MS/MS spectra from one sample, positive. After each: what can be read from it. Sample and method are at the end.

{"spectrum_id": "S1", "prec_mz": 574.3798, "charge": "1+", "mz_array": [85.0653, 87.0446, 89.0602, 103.0757, 114.0916, 129.0911, 133.0860, 147.1015, 149.0709, 155.0701, 158.1175, 167.1178, 193.0970, 574.3791], "intensity_array": [219, 423, 310, 999, 223, 303, 183, 345, 283, 179, 312, 209, 207, 154], "ion": ["C5H9O+", "C4H7O2+", "C4H9O2+", "C5H11O2+", "", "C7H13O2+", "C6H13O3+", "C7H15O3+", "", "", "C8H16NO2+", "", "", "C26H56NO12+ precursor"]}
Tentative composition C26H56NO12+. (p = 0.88). Retention time: 218 s.

{"spectrum_id": "S2", "prec_mz": 441.1725, "charge": "1+", "mz_array": [85.0654, 87.0446, 89.0602, 103.0757, 114.0916, 123.0917, 129.0910, 133.0859, 147.1015, 149.0711, 233.0920, 257.0993, 367.1861, 441.1727], "intensity_array": [39, 95, 138, 305, 51, 39, 49, 85, 80, 37, 73, 117, 37, 999], "ion": ["C5H9O+", "C4H7O2+", "C4H9O2+", "C5H11O2+", "", "", "C7H13O2+", "C6H13O3+", "C7H15O3+", "", "", "C10H18NaO6+", "", "C19H30NaO10+ precursor"]}
Ion C19H30NaO10+, likely [M+Na]+ of C19H30O10; structure open. Another ion of the same compound would help confirm this. (p = 0.79). Retention time: 216 s.

{"spectrum_id": "S3", "prec_mz": 618.4055, "charge": "1+", "mz_array": [85.0653, 87.0446, 89.0602, 103.0757, 104.0790, 117.0911, 129.0911, 133.0859, 147.1015, 148.1048, 173.1171, 177.1121, 251.1019, 618.4056], "intensity_array": [239, 480, 287, 999, 57, 131, 324, 176, 333, 30, 151, 54, 36, 160], "ion": ["C5H9O+", "C4H7O2+", "C4H9O2+", "C5H11O2+", "", "C6H13O2+", "C7H13O2+", "C6H13O3+", "C7H15O3+", "", "C9H17O3+", "C8H17O4+", "", "C28H60NO13+ precursor"]}
[M+NH4]+ of C28H56O13; best candidate, uncertain: C=CCOCCOCCOCCOCCOCCOCCOCCOCCOCCOCCOCCOCCOC. (p = 0.58). Retention time: 217 s.
Candidates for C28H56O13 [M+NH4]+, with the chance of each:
  C=CCOCCOCCOCCOCCOCCOCCOCCOCCOCCOCCOCCOCCOC 58%
  COCCOCCOCCOCCOCCOCCOCCOCCOCCOCCOCCOC1CCCCO1 5%
  C=COCCCOCCOCCOCCOCCOCCOCCOCCOCCOCCOCCOCCOC 3%
  not listed 34%

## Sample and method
Organism: Homo sapiens
Instrument: Q Exactive
Preparation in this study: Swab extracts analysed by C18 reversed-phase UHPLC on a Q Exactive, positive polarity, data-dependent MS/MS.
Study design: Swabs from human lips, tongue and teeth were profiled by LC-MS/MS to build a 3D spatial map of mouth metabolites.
Method: C18 RP-UHPLC, Q Exactive, positive mode
Material: mouth swab
Data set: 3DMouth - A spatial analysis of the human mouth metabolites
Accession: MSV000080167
